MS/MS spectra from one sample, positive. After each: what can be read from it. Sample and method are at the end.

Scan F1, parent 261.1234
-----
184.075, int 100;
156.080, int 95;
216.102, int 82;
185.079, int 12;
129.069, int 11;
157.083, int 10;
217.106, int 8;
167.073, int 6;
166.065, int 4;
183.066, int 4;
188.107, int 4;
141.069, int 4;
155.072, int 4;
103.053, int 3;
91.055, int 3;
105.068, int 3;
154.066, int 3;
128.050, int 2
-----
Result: Formula candidates: C14H17N2O3+ 0.80. Under C14H17N2O3+: fragments: 216.102 C13H14NO2+, 188.107 C12H14NO+, 184.075 C12H10NO+, 166.065 C12H8N+, 156.080 C11H10N+, 129.069 C10H9+. Precursor loses CH3NO to 216.102. Eluted at 3.0 min.

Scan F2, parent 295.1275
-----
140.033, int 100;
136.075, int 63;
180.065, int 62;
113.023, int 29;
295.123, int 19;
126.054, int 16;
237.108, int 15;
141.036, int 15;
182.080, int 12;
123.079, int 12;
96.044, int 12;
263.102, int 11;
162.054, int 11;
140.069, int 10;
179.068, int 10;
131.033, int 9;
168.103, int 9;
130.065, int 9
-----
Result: Precursor loses CH4O to 263.102. By mass alone: 130.065 C9H8N+, 126.054 C6H8NO2+, 113.023 C5H5O3+, 96.044 C5H6NO+. Eluted at 3.0 min.

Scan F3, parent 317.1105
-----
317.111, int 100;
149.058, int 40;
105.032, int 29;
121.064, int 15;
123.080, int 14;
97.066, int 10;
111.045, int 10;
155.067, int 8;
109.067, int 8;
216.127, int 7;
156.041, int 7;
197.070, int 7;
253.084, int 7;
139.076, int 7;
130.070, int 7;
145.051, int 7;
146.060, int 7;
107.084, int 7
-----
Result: By mass alone: 121.064 C8H9O+. Eluted at 3.0 min.

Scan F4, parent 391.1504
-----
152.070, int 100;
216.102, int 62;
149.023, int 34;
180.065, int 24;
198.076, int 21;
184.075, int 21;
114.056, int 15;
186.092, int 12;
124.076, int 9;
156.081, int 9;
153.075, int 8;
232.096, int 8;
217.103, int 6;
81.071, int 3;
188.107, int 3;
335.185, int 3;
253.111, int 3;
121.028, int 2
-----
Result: By mass alone: 152.070 C8H10NO2+, 124.076 C7H10NO+. Eluted at 3.1 min.

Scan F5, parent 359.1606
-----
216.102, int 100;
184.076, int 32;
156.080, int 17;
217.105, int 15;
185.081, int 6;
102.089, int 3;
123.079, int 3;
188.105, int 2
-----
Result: Precursor loses C8H13NO5 to 156.080. By mass alone: 156.080 C11H10N+. Eluted at 3.3 min.

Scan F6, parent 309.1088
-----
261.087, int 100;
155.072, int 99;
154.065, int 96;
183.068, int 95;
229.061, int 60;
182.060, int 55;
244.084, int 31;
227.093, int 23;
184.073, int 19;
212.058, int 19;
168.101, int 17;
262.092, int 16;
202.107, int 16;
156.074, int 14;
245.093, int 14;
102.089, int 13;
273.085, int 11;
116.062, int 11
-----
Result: Formula candidates: C14H17N2O6+ 0.13. Precursor loses CH2O2 + H2O to 245.093. Eluted at 2.8 min.

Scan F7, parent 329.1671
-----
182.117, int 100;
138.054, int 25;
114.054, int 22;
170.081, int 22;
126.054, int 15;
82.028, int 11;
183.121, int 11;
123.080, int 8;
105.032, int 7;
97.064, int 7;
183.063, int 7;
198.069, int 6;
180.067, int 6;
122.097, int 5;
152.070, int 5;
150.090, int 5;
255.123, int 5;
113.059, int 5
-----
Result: By mass alone: 82.028 C4H4NO+. Eluted at 3.0 min.

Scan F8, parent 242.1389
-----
126.055, int 100 [C6H8NO2+];
182.118, int 21 [C10H16NO2+ (C2H4O2 lost)];
200.128, int 20 [C10H18NO3+ (C2H2O lost)];
150.091, int 14 [C9H12NO+ (C3H8O3 lost)];
82.029, int 11 [C4H4NO+];
122.097, int 10 [C8H12N+];
114.054, int 9 [C5H8NO2+];
96.044, int 8 [C5H6NO+];
140.106, int 8 [C8H14NO+];
122.060, int 6 [C7H8NO+];
127.056, int 5;
68.049, int 3;
98.060, int 3;
168.101, int 2;
108.045, int 2;
94.065, int 2;
183.122, int 2;
85.064, int 2
-----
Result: Ion C12H20NO4+, likely [M+H]+ of C12H19NO4; structure open. Eluted at 3.2 min.

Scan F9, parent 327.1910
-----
182.117, int 100 [C10H16NO2+];
126.054, int 42 [C6H8NO2+];
140.070, int 18 [C7H10NO2+];
168.102, int 12 [C9H14NO2+];
183.120, int 9;
150.091, int 7 [C9H12NO+];
114.055, int 6 [C5H8NO2+];
127.058, int 3
-----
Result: Ion formula probably C16H27N2O5+. Eluted at 3.4 min.

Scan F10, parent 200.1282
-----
126.055, int 100 [C6H8NO2+ (C4H10O lost)];
82.029, int 23 [C4H4NO+];
96.044, int 20 [C5H6NO+];
150.091, int 19 [C9H12NO+ (CH6O2 lost)];
140.105, int 17;
122.095, int 14 [C8H12N+ (C2H6O3 lost)];
114.057, int 14;
122.057, int 11;
182.120, int 11;
108.046, int 9;
176.982, int 8;
140.072, int 7;
124.088, int 6;
127.054, int 6;
105.068, int 6;
117.070, int 5 [C9H9+ (CH9NO3 lost)];
80.050, int 5 [C5H6N+];
83.032, int 5
-----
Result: Ion C10H18NO3+, likely [M+H]+ of C10H17NO3; structure open. Eluted at 2.4 min.

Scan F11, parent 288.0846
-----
206.081, int 100 [C11H12NO3+ (C2H3NaO2 lost)];
174.055, int 65 [C10H8NO2+];
146.059, int 50 [C9H8NO+];
178.086, int 21 [C10H12NO2+];
228.066, int 20 [C13H10NO3+ (H5NaO2 lost)];
151.039, int 10 [C8H7O3+];
207.083, int 10;
118.064, int 7 [C8H8N+];
147.062, int 6;
175.057, int 5;
179.087, int 4;
130.065, int 4 [C9H8N+];
126.054, int 4;
163.061, int 4;
229.065, int 3;
200.131, int 3;
124.077, int 3;
81.034, int 3
-----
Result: Ion formula probably C13H15NNaO5+. Another ion of the same compound would help confirm this. Eluted at 3.2 min.

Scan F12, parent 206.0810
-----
146.059, int 100 [C9H8NO+ (C2H4O2 lost)];
117.056, int 37;
118.065, int 36 [C8H8N+ (C3H4O3 lost)];
91.054, int 17 [C7H7+];
174.055, int 17 [C10H8NO2+ (CH4O lost)];
112.040, int 10;
81.033, int 9 [C5H5O+];
94.028, int 8 [C5H4NO+];
106.066, int 8;
136.042, int 7;
178.084, int 7;
162.058, int 7;
104.050, int 6;
146.095, int 6;
134.038, int 5;
128.052, int 5;
108.043, int 5 [C6H6NO+ (C5H6O2 lost)];
129.070, int 5 [C10H9+ (CH3NO3 lost)]
-----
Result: Ion C11H12NO3+, likely [M+H]+ of C11H11NO3; structure open. Eluted at 2.4 min.

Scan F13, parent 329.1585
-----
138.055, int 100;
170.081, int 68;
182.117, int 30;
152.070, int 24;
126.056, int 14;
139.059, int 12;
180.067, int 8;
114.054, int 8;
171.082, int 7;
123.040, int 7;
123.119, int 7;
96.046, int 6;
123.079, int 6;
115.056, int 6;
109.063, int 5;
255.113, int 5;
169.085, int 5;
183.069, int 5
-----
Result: By mass alone: 170.081 C8H12NO3+, 152.070 C8H10NO2+, 138.055 C7H8NO2+, 114.054 C5H8NO2+. Eluted at 3.0 min.

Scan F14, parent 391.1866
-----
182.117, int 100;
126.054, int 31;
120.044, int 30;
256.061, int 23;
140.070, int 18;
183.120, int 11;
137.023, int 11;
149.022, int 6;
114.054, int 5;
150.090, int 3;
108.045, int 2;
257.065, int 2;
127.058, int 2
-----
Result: By mass alone: 140.070 C7H10NO2+, 126.054 C6H8NO2+. Eluted at 3.3 min.

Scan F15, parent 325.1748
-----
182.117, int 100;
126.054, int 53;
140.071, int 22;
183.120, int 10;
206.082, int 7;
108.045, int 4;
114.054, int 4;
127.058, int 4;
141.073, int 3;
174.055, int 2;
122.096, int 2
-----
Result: Formula candidates: C16H25N2O5+ 0.12. By mass alone: 140.071 C7H10NO2+, 126.054 C6H8NO2+. Eluted at 3.2 min.

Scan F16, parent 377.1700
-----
232.097, int 100 [C13H14NO3+];
200.070, int 28 [C12H10NO2+];
233.100, int 13;
172.076, int 12 [C11H10NO+];
182.059, int 9 [C12H8NO+];
120.045, int 4 [C7H6NO+];
201.074, int 3;
121.065, int 3;
256.059, int 3;
183.065, int 2;
107.049, int 2
-----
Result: Ion formula probably C19H25N2O6+. Eluted at 3.1 min.

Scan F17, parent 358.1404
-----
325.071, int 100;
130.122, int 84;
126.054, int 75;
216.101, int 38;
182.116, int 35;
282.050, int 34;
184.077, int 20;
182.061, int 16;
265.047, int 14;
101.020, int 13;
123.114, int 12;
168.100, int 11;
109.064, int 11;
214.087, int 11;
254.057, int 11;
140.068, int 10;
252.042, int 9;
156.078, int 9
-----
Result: By mass alone: 109.064 C7H9O+. Eluted at 3.1 min.

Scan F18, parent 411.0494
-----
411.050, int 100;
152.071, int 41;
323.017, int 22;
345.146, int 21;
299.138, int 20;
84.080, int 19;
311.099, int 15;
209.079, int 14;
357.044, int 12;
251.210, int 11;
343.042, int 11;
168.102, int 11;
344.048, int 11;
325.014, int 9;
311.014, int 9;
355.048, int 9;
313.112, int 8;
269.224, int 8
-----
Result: By mass alone: 168.102 C9H14NO2+. Eluted at 2.9 min.

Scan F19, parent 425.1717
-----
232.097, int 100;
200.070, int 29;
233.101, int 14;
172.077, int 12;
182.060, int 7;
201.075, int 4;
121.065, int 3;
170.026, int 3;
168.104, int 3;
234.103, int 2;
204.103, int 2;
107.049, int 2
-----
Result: Unassigned. Eluted at 3.4 min.

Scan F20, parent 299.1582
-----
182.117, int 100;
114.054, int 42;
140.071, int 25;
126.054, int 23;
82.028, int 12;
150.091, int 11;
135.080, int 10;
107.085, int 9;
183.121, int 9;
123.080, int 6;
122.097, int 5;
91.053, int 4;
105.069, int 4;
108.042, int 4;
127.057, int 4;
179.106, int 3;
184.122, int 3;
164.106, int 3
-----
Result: By mass alone: 135.080 C9H11O+, 114.054 C5H8NO2+, 107.085 C8H11+, 82.028 C4H4NO+. Eluted at 3.0 min.

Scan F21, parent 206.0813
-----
146.060, int 100 [C9H8NO+ (C2H4O2 lost)];
118.064, int 34;
117.056, int 34 [C8H7N+•];
174.055, int 28 [C10H8NO2+ (CH4O lost)];
91.054, int 22 [C7H7+];
81.033, int 19 [C5H5O+];
178.086, int 13 [C10H12NO2+ (CO lost)];
136.039, int 12 [C7H6NO2+ (C4H6O lost)];
120.043, int 11 [C7H6NO+ (C4H6O2 lost)];
147.063, int 10;
206.081, int 8 [C11H12NO3+ (precursor)];
163.060, int 8;
162.054, int 7 [C9H8NO2+ (C2H4O lost)];
124.076, int 6 [C7H10NO+ (C4H2O2 lost)];
122.060, int 6 [C7H8NO+ (C4H4O2 lost)];
93.033, int 5 [C6H5O+];
126.056, int 5;
119.049, int 5 [C8H7O+ (C3H5NO2 lost)]
-----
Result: Ion C11H12NO3+, likely [M+H]+ of C11H11NO3; structure open. Eluted at 3.2 min.

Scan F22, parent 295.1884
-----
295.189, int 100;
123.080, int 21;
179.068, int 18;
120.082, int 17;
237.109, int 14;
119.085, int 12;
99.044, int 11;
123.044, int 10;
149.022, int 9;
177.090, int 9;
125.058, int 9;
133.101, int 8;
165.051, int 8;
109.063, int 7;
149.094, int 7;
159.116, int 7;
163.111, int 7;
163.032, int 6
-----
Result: By mass alone: 163.111 C11H15O+, 133.101 C10H13+, 119.085 C9H11+, 99.044 C5H7O2+. Eluted at 3.5 min.

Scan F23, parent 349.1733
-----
236.089, int 100 [C10H15NNaO4+];
349.174, int 68 [C16H26N2NaO5+ (precursor)];
250.105, int 30 [C11H17NNaO4+ (C5H9NO lost)];
347.075, int 13;
154.051, int 12;
331.045, int 11;
237.095, int 9;
207.115, int 7;
235.111, int 7;
251.109, int 7;
332.049, int 7;
184.075, int 7 [C12H10NO+];
227.077, int 6;
217.091, int 6;
136.076, int 5;
293.136, int 5 [C14H22NaO5+ (C2H4N2 lost)];
127.074, int 5 [C7H11O2+];
125.058, int 5
-----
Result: Ion formula probably C16H26N2NaO5+. Another ion of the same compound would help confirm this. Eluted at 3.4 min.

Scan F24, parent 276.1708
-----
163.123, int 100 [C10H15N2+];
122.059, int 18 [C7H8NO+];
161.107, int 14 [C10H13N2+];
276.171, int 14 [C15H22N3O2+ (precursor)];
164.125, int 14;
122.084, int 14 [C7H10N2+•];
139.087, int 13 [C7H11N2O+];
121.076, int 13 [C7H9N2+];
94.065, int 12 [C6H8N+];
119.085, int 8 [C9H11+];
244.144, int 8 [C14H18N3O+ (CH4O lost)];
179.143, int 7 [C12H19O+ (C3H3N3O lost)];
81.033, int 6 [C5H5O+];
135.091, int 6 [C8H11N2+];
123.082, int 5;
121.097, int 4;
107.085, int 4;
133.100, int 4
-----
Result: Ion formula probably C15H22N3O2+. Eluted at 3.1 min.

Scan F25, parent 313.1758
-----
168.102, int 100 [C9H14NO2+];
136.075, int 26 [C8H10NO+];
108.081, int 13 [C7H10N+];
169.104, int 10;
163.038, int 8 [C9H7O3+];
135.044, int 3;
140.107, int 3;
137.077, int 3
-----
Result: Ion formula probably C15H25N2O5+. Eluted at 3.1 min.
Structure candidates for C15H24N2O5 [M+H]+, most likely first: COC(=O)C12CCCN1C(=O)C(NC(=O)OC(C)(C)C)CC2, p=11% | COC(=O)C1CCC2CCC(NC(=O)OC(C)(C)C)C(=O)N21, p=4% | other, p=85%

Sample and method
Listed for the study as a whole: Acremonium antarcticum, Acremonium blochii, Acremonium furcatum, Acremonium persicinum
Mass spectrometer: impact HD
Study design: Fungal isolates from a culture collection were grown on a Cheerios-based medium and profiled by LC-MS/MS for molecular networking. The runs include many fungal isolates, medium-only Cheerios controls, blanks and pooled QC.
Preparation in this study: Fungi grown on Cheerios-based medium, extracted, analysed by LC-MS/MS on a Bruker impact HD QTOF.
Medium: Cheerios-based medium
Method: LC-MS/MS, Bruker impact HD
Study: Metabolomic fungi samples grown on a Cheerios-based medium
Keywords: Metabolomic, fungi, Microbes, Cheerios
